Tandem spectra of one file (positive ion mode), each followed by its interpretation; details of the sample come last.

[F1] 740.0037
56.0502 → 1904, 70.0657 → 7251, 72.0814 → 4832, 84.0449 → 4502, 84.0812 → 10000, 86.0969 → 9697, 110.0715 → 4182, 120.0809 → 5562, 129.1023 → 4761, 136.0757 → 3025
Low-mass fragments fit 136.0757 C8H10NO+, 129.1023 C6H13N2O+, 120.0809 C8H10N+, 110.0715 C5H8N3+, 86.0969 C5H12N+, 84.0812 C5H10N+, 84.0449 C4H6NO+. Observed at 2.6 min.

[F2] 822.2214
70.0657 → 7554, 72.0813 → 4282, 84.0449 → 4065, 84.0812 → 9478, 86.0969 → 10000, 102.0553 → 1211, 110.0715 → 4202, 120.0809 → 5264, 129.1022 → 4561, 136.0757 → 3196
Low-mass fragments fit 136.0757 C8H10NO+, 129.1022 C6H13N2O+, 120.0809 C8H10N+, 110.0715 C5H8N3+, 102.0553 C4H8NO2+, 86.0969 C5H12N+, 84.0812 C5H10N+, 84.0449 C4H6NO+. Observed at 2.6 min.

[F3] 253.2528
55.0550 → 4397 (C4H7+), 57.0706 → 5054 (C4H9+), 59.0498 → 2822 (C3H7O+), 67.0548 → 3699 (C5H7+), 69.0705 → 5532 (C5H9+), 81.0704 → 8120 (C6H9+), 83.0860 → 5625 (C6H11+), 95.0859 → 10000 (C7H11+), 97.1016 → 3684 (C7H13+), 109.1013 → 5801 (C8H13+)
Ion C17H33O+, likely [M+H]+ of C17H32O; structure open. (p = 0.79). Observed at 2.3 min.

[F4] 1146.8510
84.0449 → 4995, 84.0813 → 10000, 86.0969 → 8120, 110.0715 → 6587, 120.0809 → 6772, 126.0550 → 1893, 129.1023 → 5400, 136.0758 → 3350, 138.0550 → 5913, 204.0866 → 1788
Low-mass fragments fit 138.0550 C7H8NO2+, 136.0758 C8H10NO+, 129.1023 C6H13N2O+, 126.0550 C6H8NO2+, 120.0809 C8H10N+, 110.0715 C5H8N3+, 86.0969 C5H12N+, 84.0813 C5H10N+, 84.0449 C4H6NO+. Observed at 2.7 min.

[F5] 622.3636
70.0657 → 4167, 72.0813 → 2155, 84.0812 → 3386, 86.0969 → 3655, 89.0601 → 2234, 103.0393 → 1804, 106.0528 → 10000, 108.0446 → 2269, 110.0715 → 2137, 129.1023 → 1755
Low-mass fragments fit 129.1023 C6H13N2O+, 110.0715 C5H8N3+, 108.0446 C6H6NO+, 103.0393 C4H7O3+, 89.0601 C4H9O2+, 86.0969 C5H12N+, 84.0812 C5H10N+, 72.0813 C4H10N+. Observed at 2.3 min.

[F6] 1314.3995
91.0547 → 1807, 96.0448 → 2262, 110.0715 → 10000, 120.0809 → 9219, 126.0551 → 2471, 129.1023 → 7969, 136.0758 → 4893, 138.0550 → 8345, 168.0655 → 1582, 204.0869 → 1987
Low-mass fragments fit 168.0655 C8H10NO3+, 138.0550 C7H8NO2+, 136.0758 C8H10NO+, 129.1023 C6H13N2O+, 126.0551 C6H8NO2+, 120.0809 C8H10N+, 110.0715 C5H8N3+, 96.0448 C5H6NO+, 91.0547 C7H7+. Observed at 2.6 min.

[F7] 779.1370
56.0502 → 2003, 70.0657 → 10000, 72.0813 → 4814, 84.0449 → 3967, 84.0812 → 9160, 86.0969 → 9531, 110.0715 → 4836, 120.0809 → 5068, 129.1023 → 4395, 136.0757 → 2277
Low-mass fragments fit 136.0757 C8H10NO+, 129.1023 C6H13N2O+, 120.0809 C8H10N+, 110.0715 C5H8N3+, 86.0969 C5H12N+, 84.0812 C5H10N+, 84.0449 C4H6NO+. Observed at 2.6 min.

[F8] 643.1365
70.0657 → 680 (C4H8N+), 72.0814 → 512 (C4H10N+), 84.0448 → 379, 84.0812 → 889 (C5H10N+), 86.0969 → 1074 (C5H12N+), 110.0715 → 578 (C5H8N3+), 120.0808 → 394, 129.1024 → 445 (C6H13N2O+), 333.0622 → 10000, 334.0650 → 1412
Best ion formula, uncertain: C24H28N8NaO8S2+. (p = 0.79). Observed at 2.4 min.

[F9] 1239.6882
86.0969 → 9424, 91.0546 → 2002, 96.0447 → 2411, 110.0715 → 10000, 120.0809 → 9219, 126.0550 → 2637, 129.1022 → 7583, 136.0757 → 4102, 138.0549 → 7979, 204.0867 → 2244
Low-mass fragments fit 138.0549 C7H8NO2+, 136.0757 C8H10NO+, 129.1022 C6H13N2O+, 126.0550 C6H8NO2+, 120.0809 C8H10N+, 110.0715 C5H8N3+, 96.0447 C5H6NO+, 91.0546 C7H7+, 86.0969 C5H12N+. Observed at 2.6 min.

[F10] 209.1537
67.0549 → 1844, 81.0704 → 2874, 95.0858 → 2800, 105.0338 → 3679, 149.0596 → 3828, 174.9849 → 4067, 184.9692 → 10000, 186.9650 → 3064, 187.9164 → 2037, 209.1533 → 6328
Best ion formula, uncertain: C13H21O2+. The call may need more than this one scan. Observed at 1.2 min.

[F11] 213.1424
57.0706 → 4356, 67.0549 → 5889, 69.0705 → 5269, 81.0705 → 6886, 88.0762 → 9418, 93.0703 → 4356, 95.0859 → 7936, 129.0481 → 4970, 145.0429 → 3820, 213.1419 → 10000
Low-mass fragments fit 95.0859 C7H11+, 93.0703 C7H9+. Observed at 2.4 min.

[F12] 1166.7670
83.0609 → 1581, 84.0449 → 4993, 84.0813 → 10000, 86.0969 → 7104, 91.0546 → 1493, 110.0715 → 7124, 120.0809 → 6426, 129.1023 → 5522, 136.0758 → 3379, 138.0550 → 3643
Low-mass fragments fit 138.0550 C7H8NO2+, 136.0758 C8H10NO+, 129.1023 C6H13N2O+, 120.0809 C8H10N+, 110.0715 C5H8N3+, 91.0546 C7H7+, 86.0969 C5H12N+, 84.0813 C5H10N+, 84.0449 C4H6NO+, 83.0609 C4H7N2+. Observed at 2.5 min.

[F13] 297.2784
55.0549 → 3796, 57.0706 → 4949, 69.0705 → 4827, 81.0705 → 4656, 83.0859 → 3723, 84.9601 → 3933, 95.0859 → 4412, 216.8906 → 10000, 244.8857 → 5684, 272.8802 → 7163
The ion is C19H37O2+. Much of the strong signal is not assigned to this ion. Observed at 1.4 min.

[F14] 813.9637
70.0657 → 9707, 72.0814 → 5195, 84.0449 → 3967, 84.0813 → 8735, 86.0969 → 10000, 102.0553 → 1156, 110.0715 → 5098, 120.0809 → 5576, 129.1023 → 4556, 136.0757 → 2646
Low-mass fragments fit 136.0757 C8H10NO+, 129.1023 C6H13N2O+, 120.0809 C8H10N+, 110.0715 C5H8N3+, 102.0553 C4H8NO2+, 86.0969 C5H12N+, 84.0813 C5H10N+, 84.0449 C4H6NO+. Observed at 2.6 min.

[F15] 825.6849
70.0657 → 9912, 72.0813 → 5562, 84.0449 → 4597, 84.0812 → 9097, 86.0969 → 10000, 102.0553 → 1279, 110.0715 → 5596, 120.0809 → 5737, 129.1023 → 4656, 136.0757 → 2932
Low-mass fragments fit 136.0757 C8H10NO+, 129.1023 C6H13N2O+, 120.0809 C8H10N+, 110.0715 C5H8N3+, 102.0553 C4H8NO2+, 86.0969 C5H12N+, 84.0812 C5H10N+, 84.0449 C4H6NO+. Observed at 2.6 min.

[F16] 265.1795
55.0550 → 2551 (C4H7+), 57.0706 → 5288 (C4H9+), 67.0548 → 3181 (C5H7+), 69.0705 → 4492 (C5H9+), 81.0703 → 4055 (C6H9+), 83.0860 → 2494 (C6H11+), 84.9602 → 4070, 95.0859 → 4531 (C7H11+), 109.1013 → 2324 (C8H13+), 265.1791 → 10000 (C16H25O3+ precursor)
Best ion formula, uncertain: C16H25O3+. (p = 0.90). Observed at 0.3 min.

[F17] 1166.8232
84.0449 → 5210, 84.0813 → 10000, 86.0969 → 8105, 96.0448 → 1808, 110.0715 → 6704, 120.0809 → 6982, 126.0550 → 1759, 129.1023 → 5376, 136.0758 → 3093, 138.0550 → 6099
Low-mass fragments fit 138.0550 C7H8NO2+, 136.0758 C8H10NO+, 129.1023 C6H13N2O+, 126.0550 C6H8NO2+, 120.0809 C8H10N+, 110.0715 C5H8N3+, 96.0448 C5H6NO+, 86.0969 C5H12N+, 84.0813 C5H10N+, 84.0449 C4H6NO+. Observed at 2.7 min.

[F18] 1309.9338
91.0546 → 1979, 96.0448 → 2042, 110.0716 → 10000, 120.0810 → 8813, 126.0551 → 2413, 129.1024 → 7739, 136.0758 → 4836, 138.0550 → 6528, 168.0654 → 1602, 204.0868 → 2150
Low-mass fragments fit 168.0654 C8H10NO3+, 138.0550 C7H8NO2+, 136.0758 C8H10NO+, 129.1024 C6H13N2O+, 126.0551 C6H8NO2+, 120.0810 C8H10N+, 110.0716 C5H8N3+, 96.0448 C5H6NO+, 91.0546 C7H7+. Observed at 2.5 min.

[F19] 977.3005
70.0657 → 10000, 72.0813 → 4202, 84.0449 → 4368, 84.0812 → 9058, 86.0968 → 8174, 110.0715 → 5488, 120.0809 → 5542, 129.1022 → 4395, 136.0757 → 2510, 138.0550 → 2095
Low-mass fragments fit 138.0550 C7H8NO2+, 136.0757 C8H10NO+, 129.1022 C6H13N2O+, 120.0809 C8H10N+, 110.0715 C5H8N3+, 86.0968 C5H12N+, 84.0812 C5H10N+, 84.0449 C4H6NO+. Observed at 2.6 min.

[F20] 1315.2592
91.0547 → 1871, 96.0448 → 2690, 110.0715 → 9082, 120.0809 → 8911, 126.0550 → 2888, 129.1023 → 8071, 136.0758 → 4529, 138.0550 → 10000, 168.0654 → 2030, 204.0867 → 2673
Low-mass fragments fit 168.0654 C8H10NO3+, 138.0550 C7H8NO2+, 136.0758 C8H10NO+, 129.1023 C6H13N2O+, 126.0550 C6H8NO2+, 120.0809 C8H10N+, 110.0715 C5H8N3+, 96.0448 C5H6NO+, 91.0547 C7H7+. Observed at 2.7 min.

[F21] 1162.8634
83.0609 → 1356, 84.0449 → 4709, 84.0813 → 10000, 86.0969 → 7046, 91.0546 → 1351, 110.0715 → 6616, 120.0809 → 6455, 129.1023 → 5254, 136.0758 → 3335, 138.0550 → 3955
Low-mass fragments fit 138.0550 C7H8NO2+, 136.0758 C8H10NO+, 129.1023 C6H13N2O+, 120.0809 C8H10N+, 110.0715 C5H8N3+, 91.0546 C7H7+, 86.0969 C5H12N+, 84.0813 C5H10N+, 84.0449 C4H6NO+, 83.0609 C4H7N2+. Observed at 2.5 min.

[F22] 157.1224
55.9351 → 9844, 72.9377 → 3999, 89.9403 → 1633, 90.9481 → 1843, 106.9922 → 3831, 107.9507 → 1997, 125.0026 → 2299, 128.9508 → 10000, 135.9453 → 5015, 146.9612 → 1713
Best ion formula, uncertain: C9H17O2+. This ion alone may not settle the call. Much of the strong signal is not assigned to this ion. Observed at 1.4 min.

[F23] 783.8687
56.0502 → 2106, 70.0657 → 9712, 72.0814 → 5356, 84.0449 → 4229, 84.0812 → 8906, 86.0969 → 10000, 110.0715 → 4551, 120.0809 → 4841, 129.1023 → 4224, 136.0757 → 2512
Low-mass fragments fit 136.0757 C8H10NO+, 129.1023 C6H13N2O+, 120.0809 C8H10N+, 110.0715 C5H8N3+, 86.0969 C5H12N+, 84.0812 C5H10N+, 84.0449 C4H6NO+. Observed at 2.6 min.

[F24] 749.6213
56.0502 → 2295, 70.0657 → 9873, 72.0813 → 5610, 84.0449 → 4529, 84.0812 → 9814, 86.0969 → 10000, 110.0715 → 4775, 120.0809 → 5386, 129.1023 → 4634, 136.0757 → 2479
Low-mass fragments fit 136.0757 C8H10NO+, 129.1023 C6H13N2O+, 120.0809 C8H10N+, 110.0715 C5H8N3+, 86.0969 C5H12N+, 84.0812 C5H10N+, 84.0449 C4H6NO+. Observed at 2.6 min.

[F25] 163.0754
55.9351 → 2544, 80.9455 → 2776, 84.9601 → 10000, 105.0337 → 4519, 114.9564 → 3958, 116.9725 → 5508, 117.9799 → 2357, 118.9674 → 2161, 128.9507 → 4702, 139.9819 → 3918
Best ion formula, uncertain: C10H11O2+. Much of the strong signal is not assigned to this ion. Observed at 0.3 min.

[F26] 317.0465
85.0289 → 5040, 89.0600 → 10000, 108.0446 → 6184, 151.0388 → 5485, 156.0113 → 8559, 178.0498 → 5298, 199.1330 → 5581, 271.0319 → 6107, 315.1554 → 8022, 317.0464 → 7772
Low-mass fragments fit 151.0388 C8H7O3+, 108.0446 C6H6NO+, 89.0600 C4H9O2+, 85.0289 C4H5O2+. Observed at 2.2 min.

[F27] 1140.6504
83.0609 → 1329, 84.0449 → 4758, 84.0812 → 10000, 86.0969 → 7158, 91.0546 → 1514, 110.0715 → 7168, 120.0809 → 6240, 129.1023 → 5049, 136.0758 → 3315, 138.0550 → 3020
Low-mass fragments fit 138.0550 C7H8NO2+, 136.0758 C8H10NO+, 129.1023 C6H13N2O+, 120.0809 C8H10N+, 110.0715 C5H8N3+, 91.0546 C7H7+, 86.0969 C5H12N+, 84.0812 C5H10N+, 84.0449 C4H6NO+, 83.0609 C4H7N2+. Observed at 2.5 min.

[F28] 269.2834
55.0549 → 5415 (C4H7+), 57.0705 → 8306 (C4H9+), 67.0548 → 4465 (C5H7+), 69.0704 → 10000 (C5H9+), 71.0860 → 3977 (C5H11+), 81.0704 → 5020 (C6H9+), 83.0860 → 7515 (C6H11+), 95.0858 → 5811 (C7H11+), 97.1016 → 6064 (C7H13+), 111.1170 → 2607 (C8H15+)
Tentatively the lipid FOH 18:1 (C18H36O, [M+H]+). (p = 0.62). Observed at 0.2 min.

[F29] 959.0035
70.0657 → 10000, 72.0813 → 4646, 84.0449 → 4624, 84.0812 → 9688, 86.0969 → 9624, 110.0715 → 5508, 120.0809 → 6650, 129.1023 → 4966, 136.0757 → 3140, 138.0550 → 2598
Low-mass fragments fit 138.0550 C7H8NO2+, 136.0757 C8H10NO+, 129.1023 C6H13N2O+, 120.0809 C8H10N+, 110.0715 C5H8N3+, 86.0969 C5H12N+, 84.0812 C5H10N+, 84.0449 C4H6NO+. Observed at 2.6 min.

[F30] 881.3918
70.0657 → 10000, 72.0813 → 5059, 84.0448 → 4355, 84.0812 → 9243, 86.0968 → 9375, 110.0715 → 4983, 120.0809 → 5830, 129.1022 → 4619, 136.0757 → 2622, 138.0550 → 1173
Low-mass fragments fit 138.0550 C7H8NO2+, 136.0757 C8H10NO+, 129.1022 C6H13N2O+, 120.0809 C8H10N+, 110.0715 C5H8N3+, 86.0968 C5H12N+, 84.0812 C5H10N+, 84.0448 C4H6NO+. Observed at 2.6 min.

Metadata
Source: Mus musculus
Instrument: Q Exactive
Method: C8 column, positive mode, Q Exactive
Run type: standard
Title: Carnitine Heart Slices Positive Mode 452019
